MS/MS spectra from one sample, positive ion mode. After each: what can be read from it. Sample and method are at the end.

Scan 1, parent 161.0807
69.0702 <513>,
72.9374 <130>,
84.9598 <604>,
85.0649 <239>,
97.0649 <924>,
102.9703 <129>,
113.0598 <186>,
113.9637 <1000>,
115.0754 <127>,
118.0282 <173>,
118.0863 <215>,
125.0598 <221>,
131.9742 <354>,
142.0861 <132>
Likely formula C7H12O4 ([M+H]+, ion C7H13O4+). Some main peaks are unassigned, so the spectrum may be mixed. Eluted at 0.5 min.

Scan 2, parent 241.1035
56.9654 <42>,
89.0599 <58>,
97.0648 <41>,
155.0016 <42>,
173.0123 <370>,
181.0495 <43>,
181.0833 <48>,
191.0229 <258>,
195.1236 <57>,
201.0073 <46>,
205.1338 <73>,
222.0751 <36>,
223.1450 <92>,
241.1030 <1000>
Precursor loses C2H4O2 to 181.0833. By mass alone: 89.0599 C4H9O2+. Often a marker: 89.0599 (polyethylene glycol unit); isomers are possible. Eluted at 0.5 min.

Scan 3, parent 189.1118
61.0401 <98>,
83.0493 <97> [C5H7O+],
84.9598 <196>,
93.0699 <158> [C7H9+ (C2H8O4 lost)],
95.0492 <1000> [C6H7O+ (C3H10O3 lost)],
109.0649 <416> [C7H9O+ (C2H8O3 lost)],
111.0805 <164> [C7H11O+ (C2H6O3 lost)],
113.0598 <153> [C6H9O2+ (C3H8O2 lost)],
135.0805 <100> [C9H11O+ (3 H2O lost)],
142.1228 <251>,
153.0911 <579> [C9H13O2+ (2 H2O lost)],
159.0330 <120>,
171.0635 <99>,
171.1016 <80> [C9H15O3+ (H2O lost)]
Likely formula C9H16O4 ([M+H]+, ion C9H17O4+). Eluted at 0.5 min.

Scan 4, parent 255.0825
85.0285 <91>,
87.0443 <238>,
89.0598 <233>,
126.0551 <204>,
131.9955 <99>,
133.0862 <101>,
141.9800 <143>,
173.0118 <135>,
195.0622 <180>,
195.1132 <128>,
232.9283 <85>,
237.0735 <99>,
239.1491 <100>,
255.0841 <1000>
Best ion formula, uncertain: C10H16NaO6+. Eluted at 0.5 min.

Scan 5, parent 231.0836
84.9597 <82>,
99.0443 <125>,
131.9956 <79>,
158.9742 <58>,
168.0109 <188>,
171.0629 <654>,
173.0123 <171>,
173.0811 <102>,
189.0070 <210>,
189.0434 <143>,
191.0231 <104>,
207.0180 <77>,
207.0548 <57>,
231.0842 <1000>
Ion formula C8H16NaO6+; adduct and structure open. This scan alone may not settle the call. Eluted at 0.5 min.

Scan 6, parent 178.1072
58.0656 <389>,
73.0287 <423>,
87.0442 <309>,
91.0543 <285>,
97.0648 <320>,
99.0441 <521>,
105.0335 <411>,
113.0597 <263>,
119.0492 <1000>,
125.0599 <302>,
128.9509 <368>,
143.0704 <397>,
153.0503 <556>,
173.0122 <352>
Ion formula C7H16NO4+; adduct and structure open. Eluted at 0.5 min.

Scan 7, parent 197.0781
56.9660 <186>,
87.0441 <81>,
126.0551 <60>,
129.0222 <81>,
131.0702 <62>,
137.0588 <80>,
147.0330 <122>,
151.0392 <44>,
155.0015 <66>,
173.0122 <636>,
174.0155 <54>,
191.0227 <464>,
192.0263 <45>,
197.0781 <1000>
Best ion formula, uncertain: C8H14NaO4+. This scan alone may not settle the call. Some main peaks are unassigned, so the spectrum may be mixed. Eluted at 0.5 min.

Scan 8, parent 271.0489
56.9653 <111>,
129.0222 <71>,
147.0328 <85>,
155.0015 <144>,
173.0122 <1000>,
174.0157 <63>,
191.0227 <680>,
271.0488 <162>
Reads as metal adduct ion. Eluted at 0.5 min.

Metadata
Organism or sample type: Homo sapiens
Acquired on: Q Exactive
Method: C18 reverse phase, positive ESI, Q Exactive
Time: day 8
Material: oral cavity swab
Extract: ethanol-water (9:1)
